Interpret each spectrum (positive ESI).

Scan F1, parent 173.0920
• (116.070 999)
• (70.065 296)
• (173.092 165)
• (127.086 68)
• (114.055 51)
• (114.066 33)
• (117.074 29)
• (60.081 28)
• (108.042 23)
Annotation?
[M+H]+ of C7H12N2O3; probably Glycyl-L-proline, NCC(=O)N1CCCC1C(=O)O or a near isomer. Likely class: Carboxylic acids and derivatives. RT = 18 s.
Possible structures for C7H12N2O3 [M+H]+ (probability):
  Glycyl-L-proline, NCC(=O)N1CCCC1C(=O)O 0.90
  something else 0.10
Peaks:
  m/z 70.065 C4H8N+
  m/z 114.055 C5H8NO2+ loss of C2H5NO
  m/z 116.070 C5H10NO2+ loss of C2H3NO
  m/z 127.086 C6H11N2O+ loss of CH2O2
  m/z 173.092 C7H13N2O3+ (precursor)

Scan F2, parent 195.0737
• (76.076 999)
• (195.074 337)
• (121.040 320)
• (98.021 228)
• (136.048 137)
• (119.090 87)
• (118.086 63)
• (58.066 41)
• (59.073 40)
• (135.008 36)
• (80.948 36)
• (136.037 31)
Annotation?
Likely formula C7H12N2O3 ([M+Na]+, ion C7H12N2NaO3+). RT = 19 s.
Peaks:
  m/z 58.066 C3H8N+
  m/z 76.076 C3H10NO+
  m/z 98.021 C2H5NNaO2+ loss of C5H7NO
  m/z 118.086 C5H12NO2+ loss of C2NNaO
  m/z 121.040 C6H5N2O+ loss of CH7NaO2
  m/z 195.074 C7H12N2NaO3+ (precursor)

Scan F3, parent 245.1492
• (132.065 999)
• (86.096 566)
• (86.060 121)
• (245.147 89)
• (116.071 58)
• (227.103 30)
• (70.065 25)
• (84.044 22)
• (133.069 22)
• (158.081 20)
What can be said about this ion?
[M+H]+ of C11H20N2O4; probably CC(C)CC(N)C(=O)N1CC(O)CC1C(=O)O or a near isomer. Likely class: Carboxylic acids and derivatives. RT = 22 s.
Possible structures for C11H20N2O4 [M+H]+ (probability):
  CC(C)CC(N)C(=O)N1CC(O)CC1C(=O)O 0.70
  isoleucyl-hydroxyproline, CCC(C)C(N)C(=O)N1CC(O)CC1C(=O)O 0.13
  something else 0.17
Peaks:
  m/z 86.060 C4H8NO+
  m/z 86.096 C5H12N+
  m/z 116.071 C5H10NO2+
  m/z 132.065 C5H10NO3+
  m/z 245.147 C11H21N2O4+ (precursor)

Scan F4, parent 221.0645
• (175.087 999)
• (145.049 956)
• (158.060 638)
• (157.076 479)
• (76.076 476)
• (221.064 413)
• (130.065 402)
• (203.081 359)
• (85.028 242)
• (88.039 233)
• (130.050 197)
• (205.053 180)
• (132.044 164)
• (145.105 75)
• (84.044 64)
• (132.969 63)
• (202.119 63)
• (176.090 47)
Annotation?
Best ion formula, uncertain: C7H10N4NaO3+. Another ion of the same compound would help confirm this. Much of the strong signal is not assigned to this ion. RT = 22 s

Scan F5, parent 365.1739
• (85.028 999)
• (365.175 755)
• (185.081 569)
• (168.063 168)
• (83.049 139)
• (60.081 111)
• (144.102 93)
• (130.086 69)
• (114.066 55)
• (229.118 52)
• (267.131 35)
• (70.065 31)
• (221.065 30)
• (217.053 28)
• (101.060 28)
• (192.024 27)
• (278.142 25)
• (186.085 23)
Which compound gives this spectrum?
Likely formula C15H28N2O6S ([M+H]+, ion C15H29N2O6S+). RT = 22 s.
Possible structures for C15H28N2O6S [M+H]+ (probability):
  CC(SCC(N)C(=O)O)C(C)C(=O)OC(CC(=O)[O-])C[N+](C)(C)C (in silico) 0.12
  something else 0.88
Peaks:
  m/z 60.081 C3H10N+
  m/z 83.049 C5H7O+
  m/z 85.028 C4H5O2+
  m/z 130.086 C6H12NO2+
  m/z 144.102 C7H14NO2+
  m/z 185.081 C9H13O4+
  m/z 229.118 C10H17N2O4+
  m/z 365.175 C15H29N2O6S+ (precursor)

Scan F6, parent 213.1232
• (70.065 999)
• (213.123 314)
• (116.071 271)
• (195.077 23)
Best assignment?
[M+H]+ of C10H16N2O3; probably Pro-Pro, O=C(O)C1CCCN1C(=O)C1CCCN1 or a near isomer. RT = 22 s.
Possible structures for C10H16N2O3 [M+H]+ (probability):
  Pro-Pro, O=C(O)C1CCCN1C(=O)C1CCCN1 0.74
  something else 0.26
Peaks:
  m/z 70.065 C4H8N+
  m/z 116.071 C5H10NO2+ loss of C5H7NO
  m/z 213.123 C10H17N2O3+ (precursor)

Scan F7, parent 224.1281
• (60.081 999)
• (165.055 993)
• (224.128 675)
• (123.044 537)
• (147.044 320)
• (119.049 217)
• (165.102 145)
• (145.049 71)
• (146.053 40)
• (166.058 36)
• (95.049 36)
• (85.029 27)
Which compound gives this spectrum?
Likely tyrosine betaine, C[N+](C)(C)C(Cc1ccc(O)cc1)C(=O)O (C12H18NO3, [M]+). Likely class: Carboxylic acids and derivatives. RT = 23 s.
Possible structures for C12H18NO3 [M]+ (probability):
  tyrosine betaine, C[N+](C)(C)C(Cc1ccc(O)cc1)C(=O)O 0.74
  something else 0.26
Peaks:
  m/z 60.081 C3H10N+ protonated trimethylamine
  m/z 119.049 C8H7O+
  m/z 123.044 C7H7O2+
  m/z 147.044 C9H7O2+ loss of C3H11NO
  m/z 165.055 C9H9O3+ (piece *C(Cc1ccc(O)cc1)C(=O)O)
  m/z 224.128 C12H18NO3+ (precursor)

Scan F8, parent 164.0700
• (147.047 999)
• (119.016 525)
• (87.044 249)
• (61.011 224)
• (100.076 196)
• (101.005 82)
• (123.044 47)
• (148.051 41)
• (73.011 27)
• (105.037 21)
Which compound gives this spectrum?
Best ion formula, uncertain: C9H10NO2+. This scan alone may not settle the call. RT = 23 s

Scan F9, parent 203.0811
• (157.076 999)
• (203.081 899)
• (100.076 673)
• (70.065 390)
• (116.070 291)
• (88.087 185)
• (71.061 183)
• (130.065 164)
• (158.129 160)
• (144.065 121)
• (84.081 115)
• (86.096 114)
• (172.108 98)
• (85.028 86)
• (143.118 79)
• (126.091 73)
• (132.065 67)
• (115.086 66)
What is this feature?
Ion formula C11H11N2O2+; adduct and structure open. RT = 24 s

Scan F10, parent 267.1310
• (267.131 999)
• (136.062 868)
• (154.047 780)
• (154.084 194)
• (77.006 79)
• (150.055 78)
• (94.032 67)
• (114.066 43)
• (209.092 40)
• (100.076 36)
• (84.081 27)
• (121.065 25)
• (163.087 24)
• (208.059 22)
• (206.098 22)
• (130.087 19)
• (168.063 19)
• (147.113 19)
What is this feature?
Likely formula C11H20N2O4 ([M+Na]+, ion C11H20N2NaO4+). Likely class: Carboxylic acids and derivatives. RT = 24 s.
Peaks:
  m/z 100.076 C5H10NO+
  m/z 150.055 C8H8NO2+
  m/z 154.047 C5H9NNaO3+
  m/z 154.084 C6H13NNaO2+
  m/z 267.131 C11H20N2NaO4+ (precursor)

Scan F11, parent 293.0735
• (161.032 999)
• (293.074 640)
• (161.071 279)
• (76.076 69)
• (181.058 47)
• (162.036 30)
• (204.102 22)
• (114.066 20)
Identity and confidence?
Best ion formula, uncertain: C11H14N2NaO6+. RT = 25 s.
Peaks:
  m/z 76.076 C3H10NO+
  m/z 161.032 C6H6N2NaO2+
  m/z 161.071 C9H9N2O+
  m/z 181.058 C6H10N2NaO3+
  m/z 293.074 C11H14N2NaO6+ (precursor)

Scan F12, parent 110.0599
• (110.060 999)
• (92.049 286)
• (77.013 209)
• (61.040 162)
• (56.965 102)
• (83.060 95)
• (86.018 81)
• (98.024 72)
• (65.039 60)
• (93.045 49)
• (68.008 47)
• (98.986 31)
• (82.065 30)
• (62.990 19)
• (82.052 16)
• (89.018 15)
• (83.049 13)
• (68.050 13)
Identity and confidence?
Best ion formula, uncertain: C6H8NO+. RT = 25 s

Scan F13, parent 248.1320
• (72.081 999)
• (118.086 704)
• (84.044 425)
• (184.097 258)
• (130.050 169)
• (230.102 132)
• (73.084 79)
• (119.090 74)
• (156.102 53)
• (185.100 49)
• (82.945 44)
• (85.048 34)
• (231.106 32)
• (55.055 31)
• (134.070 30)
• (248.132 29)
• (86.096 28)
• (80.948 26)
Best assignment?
Tentatively gamma-glutamylvaline, CC(C)C(NC(=O)CCC(N)C(=O)O)C(=O)O (C10H18N2O5, [M+H]+). The selected precursor is its M+1 isotope peak. RT = 28 s

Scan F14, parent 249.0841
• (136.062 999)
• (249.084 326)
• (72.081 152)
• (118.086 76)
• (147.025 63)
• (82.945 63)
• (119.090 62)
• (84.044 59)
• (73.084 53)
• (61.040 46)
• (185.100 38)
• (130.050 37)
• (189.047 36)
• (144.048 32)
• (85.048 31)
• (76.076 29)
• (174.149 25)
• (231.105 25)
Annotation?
Ion formula C10H14N2NaO4+; adduct and structure open. Another ion of the same compound would help confirm this. RT = 29 s

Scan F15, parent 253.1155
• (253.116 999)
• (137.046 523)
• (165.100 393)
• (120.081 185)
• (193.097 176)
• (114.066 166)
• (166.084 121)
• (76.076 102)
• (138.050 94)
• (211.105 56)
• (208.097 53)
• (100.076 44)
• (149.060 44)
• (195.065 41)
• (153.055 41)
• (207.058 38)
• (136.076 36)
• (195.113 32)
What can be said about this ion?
Likely formula C10H18N2O4 ([M+Na]+, ion C10H18N2NaO4+). RT = 31 s.
Possible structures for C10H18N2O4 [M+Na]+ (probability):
  N,N'-Diacetyl-lysine, CC(=O)NCCCCC(NC(C)=O)C(=O)O 0.49
  something else 0.51
Peaks:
  m/z 76.076 C3H10NO+
  m/z 100.076 C5H10NO+
  m/z 120.081 C8H10N+
  m/z 136.076 C8H10NO+
  m/z 149.060 C9H9O2+
  m/z 153.055 C8H9O3+
  m/z 165.100 C7H14N2NaO+ loss of C3H4O3
  m/z 166.084 C7H13NNaO2+ loss of C3H5NO2
  m/z 193.097 C10H13N2O2+ loss of H5NaO2
  m/z 195.113 C10H15N2O2+ loss of H3NaO2
  m/z 211.105 C8H16N2NaO3+ loss of C2H2O
  m/z 253.116 C10H18N2NaO4+ (precursor)

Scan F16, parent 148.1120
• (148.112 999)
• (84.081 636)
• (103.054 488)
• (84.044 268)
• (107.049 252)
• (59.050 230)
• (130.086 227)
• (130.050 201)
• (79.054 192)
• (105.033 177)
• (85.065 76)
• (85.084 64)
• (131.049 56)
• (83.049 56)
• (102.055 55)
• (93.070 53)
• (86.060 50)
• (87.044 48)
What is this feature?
Ion formula C10H14N+; adduct and structure open. May be an in-source fragment. RT = 32 s

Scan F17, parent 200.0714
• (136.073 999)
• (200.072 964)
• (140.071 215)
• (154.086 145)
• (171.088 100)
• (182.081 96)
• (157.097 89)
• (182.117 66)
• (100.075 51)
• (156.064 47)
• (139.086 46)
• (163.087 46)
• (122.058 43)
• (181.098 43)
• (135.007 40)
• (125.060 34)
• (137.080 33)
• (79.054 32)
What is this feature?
Likely formula C7H15NO2S ([M+Na]+, ion C7H15NNaO2S+). Another ion of the same compound would help confirm this. RT = 33 s.
Peaks:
  m/z 100.075 C5H10NO+ loss of C2H5NaOS
  m/z 122.058 C5H9NNaO+ loss of C2H6OS
  m/z 136.073 C6H11NNaO+ loss of CH4OS
  m/z 200.072 C7H15NNaO2S+ (precursor)

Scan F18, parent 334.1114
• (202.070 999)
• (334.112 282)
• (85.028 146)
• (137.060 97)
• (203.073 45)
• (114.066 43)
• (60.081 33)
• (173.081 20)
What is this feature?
Likely formula C12H17N5O5 ([M+Na]+, ion C12H17N5NaO5+). RT = 33 s.
Possible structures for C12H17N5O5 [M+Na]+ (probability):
  N2,N2-Dimethylguanosine, CN(C)c1nc2c(ncn2C2OC(CO)C(O)C2O)c(=O)[nH]1 0.23
  something else 0.77
Peaks:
  m/z 85.028 C4H5O2+
  m/z 114.066 C4H8N3O+
  m/z 137.060 C8H9O2+
  m/z 202.070 C7H9N5NaO+
  m/z 334.112 C12H17N5NaO5+ (precursor)

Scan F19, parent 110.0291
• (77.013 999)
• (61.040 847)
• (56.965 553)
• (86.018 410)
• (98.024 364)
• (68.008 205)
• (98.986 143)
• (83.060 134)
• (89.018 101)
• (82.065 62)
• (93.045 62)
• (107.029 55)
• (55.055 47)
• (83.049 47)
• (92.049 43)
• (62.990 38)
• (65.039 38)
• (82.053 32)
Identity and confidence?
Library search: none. Formula: undetermined. RT = 35 s

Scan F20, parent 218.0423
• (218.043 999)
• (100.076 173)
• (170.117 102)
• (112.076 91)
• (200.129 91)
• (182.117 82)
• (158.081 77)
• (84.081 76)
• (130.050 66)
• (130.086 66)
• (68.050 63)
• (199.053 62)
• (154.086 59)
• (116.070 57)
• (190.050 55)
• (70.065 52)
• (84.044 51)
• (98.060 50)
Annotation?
Ion formula C9H9NNaO4+; adduct and structure open. Another ion of the same compound would help confirm this. RT = 35 s

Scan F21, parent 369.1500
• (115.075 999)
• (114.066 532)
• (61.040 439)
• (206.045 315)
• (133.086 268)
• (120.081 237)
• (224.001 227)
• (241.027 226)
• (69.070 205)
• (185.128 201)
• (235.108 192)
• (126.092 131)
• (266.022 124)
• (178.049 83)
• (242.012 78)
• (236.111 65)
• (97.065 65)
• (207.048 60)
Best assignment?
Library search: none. Formula: undetermined. By mass alone: 133.086 C6H13O3+, 126.092 C7H12NO+, 120.081 C8H10N+, 115.075 C6H11O2+, 114.066 C4H8N3O+, 97.065 C6H9O+, 69.070 C5H9+. Possible markers: 133.086 (polyethylene glycol unit), 120.081 (phenylalanine immonium). RT = 36 s

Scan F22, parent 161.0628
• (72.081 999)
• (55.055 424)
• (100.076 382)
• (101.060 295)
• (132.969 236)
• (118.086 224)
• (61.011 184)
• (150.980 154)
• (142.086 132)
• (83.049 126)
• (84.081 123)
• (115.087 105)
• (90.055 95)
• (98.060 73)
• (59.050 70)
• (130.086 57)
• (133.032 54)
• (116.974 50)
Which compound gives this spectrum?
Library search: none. Formula: undetermined. By mass alone: 115.087 C5H11N2O+, 101.060 C5H9O2+, 100.076 C5H10NO+, 98.060 C5H8NO+, 84.081 C5H10N+, 83.049 C5H7O+, 59.050 C3H7O+, 55.055 C4H7+. RT = 38 s

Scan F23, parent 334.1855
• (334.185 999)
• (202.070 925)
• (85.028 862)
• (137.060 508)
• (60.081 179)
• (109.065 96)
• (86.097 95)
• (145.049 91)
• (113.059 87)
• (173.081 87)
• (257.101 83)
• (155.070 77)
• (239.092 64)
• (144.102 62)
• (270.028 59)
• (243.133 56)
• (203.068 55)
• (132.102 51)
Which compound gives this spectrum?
Ion formula C15H28NO7+; adduct and structure open. RT = 39 s.
Peaks:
  m/z 60.081 C3H10N+
  m/z 85.028 C4H5O2+
  m/z 86.097 C5H12N+
  m/z 109.065 C7H9O+
  m/z 113.059 C6H9O2+
  m/z 132.102 C6H14NO2+
  m/z 137.060 C8H9O2+
  m/z 144.102 C7H14NO2+
  m/z 145.049 C6H9O4+
  m/z 155.070 C8H11O3+
  m/z 173.081 C8H13O4+
  m/z 239.092 C12H15O5+ loss of C3H13NO2
  m/z 257.101 C12H17O6+ loss of C3H11NO
  m/z 334.185 C15H28NO7+ (precursor)

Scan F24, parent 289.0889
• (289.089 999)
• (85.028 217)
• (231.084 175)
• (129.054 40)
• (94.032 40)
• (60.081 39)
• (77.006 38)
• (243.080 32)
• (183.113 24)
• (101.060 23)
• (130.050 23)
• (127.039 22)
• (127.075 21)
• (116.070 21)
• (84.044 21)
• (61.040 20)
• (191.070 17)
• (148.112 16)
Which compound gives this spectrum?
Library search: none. Formula: undetermined. By mass alone: 130.050 C5H8NO3+, 127.075 C7H11O2+, 127.039 C6H7O3+, 116.070 C5H10NO2+, 101.060 C5H9O2+, 85.028 C4H5O2+, 84.044 C4H6NO+, 60.081 C3H10N+. Possible markers: 85.028 (the acylcarnitine marker). RT = 40 s

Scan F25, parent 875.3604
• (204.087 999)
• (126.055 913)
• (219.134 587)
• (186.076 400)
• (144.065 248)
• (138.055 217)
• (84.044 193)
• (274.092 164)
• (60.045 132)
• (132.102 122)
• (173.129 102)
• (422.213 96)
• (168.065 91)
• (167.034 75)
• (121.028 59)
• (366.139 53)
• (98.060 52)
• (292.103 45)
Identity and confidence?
Best ion formula, uncertain: C34H59N4O22+. RT = 41 s.
Peaks:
  m/z 60.045 C2H6NO+
  m/z 84.044 C4H6NO+
  m/z 98.060 C5H8NO+
  m/z 121.028 C7H5O2+
  m/z 126.055 C6H8NO2+
  m/z 132.102 C6H14NO2+
  m/z 138.055 C7H8NO2+
  m/z 144.065 C6H10NO3+
  m/z 167.034 C8H7O4+
  m/z 168.065 C8H10NO3+
  m/z 173.129 C8H17N2O2+
  m/z 186.076 C8H12NO4+
  m/z 204.087 C8H14NO5+
  m/z 219.134 C9H19N2O4+
  m/z 274.092 C11H16NO7+
  m/z 292.103 C11H18NO8+
  m/z 366.139 C14H24NO10+

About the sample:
Organism or sample type: Homo sapiens
Instrument: Q Exactive
Preparation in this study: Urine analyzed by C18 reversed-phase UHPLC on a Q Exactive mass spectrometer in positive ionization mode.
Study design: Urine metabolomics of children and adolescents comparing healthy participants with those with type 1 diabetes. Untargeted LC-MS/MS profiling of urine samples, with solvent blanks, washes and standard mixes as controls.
Run details: clinical group: healthy; method: C18 RP-UHPLC positive mode, Q Exactive; material: urine
Project: SEED Grants - - Urine
